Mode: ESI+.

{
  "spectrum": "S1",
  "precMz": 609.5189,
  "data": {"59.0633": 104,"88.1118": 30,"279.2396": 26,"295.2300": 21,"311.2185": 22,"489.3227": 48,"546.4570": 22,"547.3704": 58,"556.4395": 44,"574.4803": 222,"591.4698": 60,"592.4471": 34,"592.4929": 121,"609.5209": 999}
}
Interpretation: Best ion formula, uncertain: C36H69N2O5+. RT = 173 s

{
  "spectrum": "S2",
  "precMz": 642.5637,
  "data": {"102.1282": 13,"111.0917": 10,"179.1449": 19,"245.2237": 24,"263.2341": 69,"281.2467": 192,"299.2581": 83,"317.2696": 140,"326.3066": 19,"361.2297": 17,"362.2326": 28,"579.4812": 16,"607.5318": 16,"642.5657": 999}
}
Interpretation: Best ion formula, uncertain: C38H76NO6+. (p = 0.62). RT = 174 s.
Structure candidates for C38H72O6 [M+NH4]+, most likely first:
- 4,7-di(decanoyloxy)octyl decanoate, CCCCCCCCCC(=O)OCCCC(CCC(C)OC(=O)CCCCCCCCC)OC(=O)CCCCCCCCC (0.07)
- octyl 9,10-di(hexanoyloxy)octadecanoate, CCCCCCCCOC(=O)CCCCCCCC(OC(=O)CCCCC)C(CCCCCCCC)OC(=O)CCCCC (0.04)
- other (0.89)
Annotated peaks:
- 281.2467 C18H33O2+
- 299.2581 C18H35O3+
- 317.2696 C18H37O4+
- 326.3066 C20H40NO2+
- 607.5318 C38H71O5+ loss of H2O + NH3
- 642.5657 C38H76NO6+ precursor

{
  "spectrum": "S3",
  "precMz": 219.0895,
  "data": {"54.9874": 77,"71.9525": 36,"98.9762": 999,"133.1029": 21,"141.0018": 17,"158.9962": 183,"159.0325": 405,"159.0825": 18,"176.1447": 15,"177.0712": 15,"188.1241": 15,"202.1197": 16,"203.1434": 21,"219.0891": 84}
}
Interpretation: Reads as metal adduct ion. (p = 0.71). RT = 177 s

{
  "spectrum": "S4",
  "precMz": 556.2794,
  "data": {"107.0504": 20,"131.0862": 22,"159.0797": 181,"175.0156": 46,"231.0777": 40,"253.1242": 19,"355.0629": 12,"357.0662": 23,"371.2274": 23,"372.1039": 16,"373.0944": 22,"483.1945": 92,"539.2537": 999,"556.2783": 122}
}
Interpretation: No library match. Candidate ion formulas, none certain: C30H39FN3O6+ (score 0.35, explains 96%). Losses from the precursor: NH3 to 539.2537. RT = 173 s

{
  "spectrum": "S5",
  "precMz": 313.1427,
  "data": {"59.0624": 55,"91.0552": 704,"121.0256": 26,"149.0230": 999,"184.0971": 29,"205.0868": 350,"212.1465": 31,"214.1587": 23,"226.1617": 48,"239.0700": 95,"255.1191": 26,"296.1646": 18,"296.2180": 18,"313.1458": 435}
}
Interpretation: [M+H]+ of C19H20O4; probably Benzyl butyl phthalate, CCCCOC(=O)c1ccccc1C(=O)OCc1ccccc1 or a near isomer. Likely class: Benzene and substituted derivatives. (p = 0.80). RT = 178 s.
Structure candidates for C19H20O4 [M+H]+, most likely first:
- Benzyl butyl phthalate, CCCCOC(=O)c1ccccc1C(=O)OCc1ccccc1 (0.45)
- other (0.55)
Annotated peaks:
- 91.0552 C7H7+
- 149.0230 C8H5O3+ loss of C11H16O
- 205.0868 C12H13O3+ loss of C7H8O
- 239.0700 C15H11O3+ loss of C4H10O
- 313.1458 C19H21O4+ precursor

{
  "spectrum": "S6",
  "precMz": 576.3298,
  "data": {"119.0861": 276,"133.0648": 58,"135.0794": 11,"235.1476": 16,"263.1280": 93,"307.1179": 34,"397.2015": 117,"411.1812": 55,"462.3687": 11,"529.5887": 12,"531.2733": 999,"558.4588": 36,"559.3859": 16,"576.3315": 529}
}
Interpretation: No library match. Candidate ion formulas, none certain: C35H46NO6+ (score 0.10, explains 82%). Losses from the precursor: C2H7N to 531.2733. Fragments with one fitting formula: 119.0861 C9H11+. RT = 181 s

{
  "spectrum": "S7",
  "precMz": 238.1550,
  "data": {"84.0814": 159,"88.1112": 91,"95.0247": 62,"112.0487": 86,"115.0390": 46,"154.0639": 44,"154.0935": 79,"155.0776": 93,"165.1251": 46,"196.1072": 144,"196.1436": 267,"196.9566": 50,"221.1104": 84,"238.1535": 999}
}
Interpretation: Best ion formula, uncertain: C12H20N3O2+. A better scan would help confirm this. (p = 0.74). RT = 175 s.
Annotated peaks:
- 84.0814 C5H10N+ loss of C7H10N2O2
- 88.1112 C5H14N+ loss of C7H6N2O2
- 95.0247 C4H3N2O+ loss of C8H17NO
- 196.1072 C9H14N3O2+ loss of C3H6
- 196.1436 C10H18N3O+ loss of C2H2O
- 238.1535 C12H20N3O2+ precursor

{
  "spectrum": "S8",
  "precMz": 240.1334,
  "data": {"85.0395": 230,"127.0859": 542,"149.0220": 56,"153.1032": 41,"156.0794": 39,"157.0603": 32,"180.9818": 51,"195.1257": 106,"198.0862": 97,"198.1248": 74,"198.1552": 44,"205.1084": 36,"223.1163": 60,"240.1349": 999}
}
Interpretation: Best ion formula, uncertain: C11H18N3O3+. (p = 0.59). RT = 172 s.
Annotated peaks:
- 85.0395 C3H5N2O+ loss of C8H13NO2
- 127.0859 C6H11N2O+ loss of C5H7NO2
- 153.1032 C8H13N2O+ loss of C3H5NO2
- 157.0603 C6H9N2O3+ loss of C5H9N
- 198.0862 C8H12N3O3+ loss of C3H6
- 240.1349 C11H18N3O3+ precursor

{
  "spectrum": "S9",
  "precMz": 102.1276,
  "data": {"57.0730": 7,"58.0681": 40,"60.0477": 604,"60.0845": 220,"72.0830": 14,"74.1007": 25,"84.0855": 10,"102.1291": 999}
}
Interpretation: Best ion formula, uncertain: C6H16N+. RT = 169 s

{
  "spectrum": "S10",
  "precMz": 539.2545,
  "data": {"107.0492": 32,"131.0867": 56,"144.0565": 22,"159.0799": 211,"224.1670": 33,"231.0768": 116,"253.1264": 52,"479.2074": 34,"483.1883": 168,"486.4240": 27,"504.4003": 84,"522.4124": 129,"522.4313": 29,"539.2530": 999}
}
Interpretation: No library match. No formula scored well. RT = 175 s

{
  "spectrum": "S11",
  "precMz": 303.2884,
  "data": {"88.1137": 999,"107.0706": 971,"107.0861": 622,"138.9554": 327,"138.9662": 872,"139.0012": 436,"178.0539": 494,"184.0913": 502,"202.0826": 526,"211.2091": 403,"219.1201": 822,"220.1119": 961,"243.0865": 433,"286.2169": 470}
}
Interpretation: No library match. No formula scored well. Fragments with one fitting formula: 107.0706 C4H11O3+. RT = 167 s

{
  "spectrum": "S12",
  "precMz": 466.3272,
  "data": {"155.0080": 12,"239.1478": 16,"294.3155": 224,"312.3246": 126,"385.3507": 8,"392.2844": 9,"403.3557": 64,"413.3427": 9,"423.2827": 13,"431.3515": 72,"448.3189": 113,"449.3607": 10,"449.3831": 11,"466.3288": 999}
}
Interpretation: Probably LPE O-18:1, C23H48NO6P, as [M+H]+. (p = 0.90). RT = 173 s.
Annotated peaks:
- 294.3155 C20H40N+ loss of C3H9O6P
- 312.3246 C20H42NO+ loss of C3H7O5P
- 448.3189 C23H47NO5P+ loss of H2O
- 466.3288 C23H49NO6P+ precursor

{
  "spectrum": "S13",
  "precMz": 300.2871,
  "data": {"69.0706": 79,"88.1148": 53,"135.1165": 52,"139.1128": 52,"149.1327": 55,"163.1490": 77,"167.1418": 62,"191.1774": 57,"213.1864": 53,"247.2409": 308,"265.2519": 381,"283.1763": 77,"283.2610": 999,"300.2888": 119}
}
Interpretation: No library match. No formula scored well. Losses from the precursor: NH3 to 283.2610. Fragments with one fitting formula: 69.0706 C5H9+. RT = 180 s

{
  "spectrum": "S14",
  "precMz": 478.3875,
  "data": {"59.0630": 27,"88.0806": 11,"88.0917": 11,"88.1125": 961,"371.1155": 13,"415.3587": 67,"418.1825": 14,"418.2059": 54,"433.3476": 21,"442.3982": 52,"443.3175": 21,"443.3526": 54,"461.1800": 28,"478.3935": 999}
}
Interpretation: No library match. Candidate ion formulas, none certain: C29H52NO4+ (score 0.70, explains 49%). Under C29H52NO4+: main product ions: 443.3526 C29H47O3+, 415.3587 C28H47O2+, 88.1125 C5H14N+. RT = 167 s

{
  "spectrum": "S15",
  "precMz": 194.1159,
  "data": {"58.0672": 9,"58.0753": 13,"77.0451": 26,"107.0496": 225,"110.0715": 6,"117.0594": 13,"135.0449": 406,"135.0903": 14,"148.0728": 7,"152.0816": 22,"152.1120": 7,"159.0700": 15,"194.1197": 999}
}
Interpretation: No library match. No formula scored well. Fragments with one fitting formula: 152.0816 C7H10N3O+. RT = 172 s

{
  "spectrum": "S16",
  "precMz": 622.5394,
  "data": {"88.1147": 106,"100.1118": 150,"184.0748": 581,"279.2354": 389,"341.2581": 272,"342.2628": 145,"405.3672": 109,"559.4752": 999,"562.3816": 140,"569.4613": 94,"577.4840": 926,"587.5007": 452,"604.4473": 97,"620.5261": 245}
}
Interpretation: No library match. Candidate ion formulas, none certain: C38H72NO5+ (score 0.77, explains 62%). Under C38H72NO5+: main product ions: 587.5007 C38H67O4+, 577.4840 C36H65O5+, 559.4752 C36H63O4+, 342.2628 C19H36NO4+, 184.0748 C12H10NO+. Losses from the precursor: H2O + NH3 to 587.5007, C2H7N to 577.4840. RT = 173 s

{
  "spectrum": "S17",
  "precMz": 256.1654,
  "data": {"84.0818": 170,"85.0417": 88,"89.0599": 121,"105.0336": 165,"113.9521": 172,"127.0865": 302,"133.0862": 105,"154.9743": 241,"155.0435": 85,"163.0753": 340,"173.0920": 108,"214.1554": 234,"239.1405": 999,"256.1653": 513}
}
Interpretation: Best ion formula, uncertain: C12H22N3O3+. A better scan would help confirm this. (p = 0.85). RT = 175 s.
Annotated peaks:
- 84.0818 C5H10N+ loss of C7H12N2O3
- 105.0336 C7H5O+ loss of C5H17N3O2
- 127.0865 C6H11N2O+ loss of C6H11NO2
- 163.0753 C10H11O2+ loss of C2H11N3O
- 173.0920 C7H13N2O3+ loss of C5H9N
- 214.1554 C10H20N3O2+ loss of C2H2O
- 239.1405 C12H19N2O3+ loss of NH3
- 256.1653 C12H22N3O3+ precursor

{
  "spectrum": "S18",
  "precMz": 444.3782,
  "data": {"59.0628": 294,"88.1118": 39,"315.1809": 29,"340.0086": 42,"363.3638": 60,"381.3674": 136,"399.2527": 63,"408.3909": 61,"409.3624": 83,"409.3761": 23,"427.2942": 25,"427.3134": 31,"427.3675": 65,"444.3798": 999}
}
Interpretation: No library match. No formula scored well. Fragments with one fitting formula: 88.1118 C5H14N+. RT = 180 s

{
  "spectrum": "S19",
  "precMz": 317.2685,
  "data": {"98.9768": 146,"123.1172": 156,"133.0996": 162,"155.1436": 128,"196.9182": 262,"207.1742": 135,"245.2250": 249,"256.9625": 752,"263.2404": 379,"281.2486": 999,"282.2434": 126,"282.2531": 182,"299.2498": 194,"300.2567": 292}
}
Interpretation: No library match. No formula scored well. Losses from the precursor: 2 H2O to 281.2486. Fragments with one fitting formula: 155.1436 C10H19O+. RT = 170 s

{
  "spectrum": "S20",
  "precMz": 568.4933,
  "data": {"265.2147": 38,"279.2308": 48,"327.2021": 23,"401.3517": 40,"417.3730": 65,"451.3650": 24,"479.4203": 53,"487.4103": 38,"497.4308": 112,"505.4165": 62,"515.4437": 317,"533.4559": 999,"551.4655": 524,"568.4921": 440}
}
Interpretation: Best ion formula, uncertain: C34H66NO5+. (p = 0.58). RT = 170 s.
Annotated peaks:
- 279.2308 C18H31O2+
- 515.4437 C34H59O3+ loss of 2 H2O + NH3
- 533.4559 C34H61O4+ loss of H2O + NH3
- 551.4655 C34H63O5+ loss of NH3
- 568.4921 C34H66NO5+ precursor

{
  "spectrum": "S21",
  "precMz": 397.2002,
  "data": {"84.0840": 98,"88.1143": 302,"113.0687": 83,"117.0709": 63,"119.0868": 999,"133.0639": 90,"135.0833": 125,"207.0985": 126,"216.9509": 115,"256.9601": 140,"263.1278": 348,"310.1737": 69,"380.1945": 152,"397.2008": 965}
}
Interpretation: Ion formula C24H29O5+; adduct and structure open. A better scan would help confirm this. RT = 180 s

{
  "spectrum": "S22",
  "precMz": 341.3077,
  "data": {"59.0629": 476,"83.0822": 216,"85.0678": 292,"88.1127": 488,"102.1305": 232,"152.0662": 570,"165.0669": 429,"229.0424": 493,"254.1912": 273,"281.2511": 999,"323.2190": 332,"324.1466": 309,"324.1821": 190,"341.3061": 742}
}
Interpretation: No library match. No formula scored well. Fragments with one fitting formula: 88.1127 C5H14N+. RT = 178 s

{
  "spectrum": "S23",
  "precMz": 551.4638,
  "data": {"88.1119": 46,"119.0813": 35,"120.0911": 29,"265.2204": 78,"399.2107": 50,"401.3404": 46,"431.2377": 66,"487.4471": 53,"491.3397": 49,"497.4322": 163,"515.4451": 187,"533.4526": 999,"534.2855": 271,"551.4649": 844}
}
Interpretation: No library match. Candidate ion formulas, none certain: C29H63N2O7+ (score 0.17, explains 48%). Losses from the precursor: H2O to 533.4526, 2 H2O to 515.4451, 3 H2O to 497.4322. RT = 168 s

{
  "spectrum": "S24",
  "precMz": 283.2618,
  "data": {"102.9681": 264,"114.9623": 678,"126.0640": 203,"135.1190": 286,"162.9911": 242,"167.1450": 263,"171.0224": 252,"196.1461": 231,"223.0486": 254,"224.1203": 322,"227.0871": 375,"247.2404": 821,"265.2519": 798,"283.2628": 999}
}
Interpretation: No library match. No formula scored well. Losses from the precursor: H2O to 265.2519, 2 H2O to 247.2404. RT = 180 s

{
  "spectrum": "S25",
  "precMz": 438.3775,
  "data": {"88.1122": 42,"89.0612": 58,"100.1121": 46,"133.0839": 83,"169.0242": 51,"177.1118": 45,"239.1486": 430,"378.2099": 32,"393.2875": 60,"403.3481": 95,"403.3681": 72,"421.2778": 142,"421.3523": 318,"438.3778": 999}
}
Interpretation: Best ion formula, uncertain: C23H52NO6+. (p = 0.61). RT = 178 s.
Structure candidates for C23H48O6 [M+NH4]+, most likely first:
- 2-[2-[2-[2-(2-tridecoxyethoxy)ethoxy]ethoxy]ethoxy]ethanol, CCCCCCCCCCCCCOCCOCCOCCOCCOCCO (0.38)
- other (0.62)
Annotated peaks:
- 239.1486 C10H23O6+ loss of C13H29N
- 421.3523 C23H49O6+ loss of NH3
- 438.3778 C23H52NO6+ precursor

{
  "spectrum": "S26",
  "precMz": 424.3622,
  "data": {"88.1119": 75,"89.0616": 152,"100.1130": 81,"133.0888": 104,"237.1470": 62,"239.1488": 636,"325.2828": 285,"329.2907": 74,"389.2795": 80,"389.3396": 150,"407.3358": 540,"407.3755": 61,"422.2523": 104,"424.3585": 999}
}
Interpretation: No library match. No formula scored well. Losses from the precursor: NH3 to 407.3358. Fragments with one fitting formula: 100.1130 C6H14N+, 88.1119 C5H14N+. RT = 175 s

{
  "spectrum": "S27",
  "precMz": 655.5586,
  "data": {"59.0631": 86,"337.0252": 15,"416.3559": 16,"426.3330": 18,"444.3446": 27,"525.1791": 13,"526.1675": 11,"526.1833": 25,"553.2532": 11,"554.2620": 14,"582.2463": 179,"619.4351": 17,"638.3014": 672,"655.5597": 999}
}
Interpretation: Best ion formula, uncertain: C38H75N2O6+. Another ion of the same compound would help confirm this. RT = 174 s

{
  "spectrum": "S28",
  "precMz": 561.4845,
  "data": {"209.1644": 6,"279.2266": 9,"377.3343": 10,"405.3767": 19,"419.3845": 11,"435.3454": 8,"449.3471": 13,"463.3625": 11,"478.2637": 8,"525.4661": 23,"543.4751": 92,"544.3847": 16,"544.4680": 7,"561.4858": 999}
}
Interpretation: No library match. Candidate ion formulas, none certain: C31H65N2O6+ (score 0.38, explains 48%). Losses from the precursor: H2O to 543.4751, 2 H2O to 525.4661. RT = 176 s

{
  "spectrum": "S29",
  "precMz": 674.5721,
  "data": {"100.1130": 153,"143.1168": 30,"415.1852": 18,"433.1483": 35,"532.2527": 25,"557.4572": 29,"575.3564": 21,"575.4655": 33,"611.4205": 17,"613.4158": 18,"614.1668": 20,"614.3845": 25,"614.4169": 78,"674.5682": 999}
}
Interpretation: Best ion formula, uncertain: C42H76NO5+. RT = 177 s

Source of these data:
Sample origin: Homo sapiens
Study design: Plasma untargeted metabolomics and lipidomics of scleroderma patients at low or high risk of pulmonary arterial hypertension (PAH) compared with healthy controls. High-risk patients underwent catheterization and were classed as normal, borderline or PAH. Blood was drawn at rest and at peak exercise.
Method: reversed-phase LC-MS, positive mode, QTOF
Treatment: rest
Material: plasma
Clinical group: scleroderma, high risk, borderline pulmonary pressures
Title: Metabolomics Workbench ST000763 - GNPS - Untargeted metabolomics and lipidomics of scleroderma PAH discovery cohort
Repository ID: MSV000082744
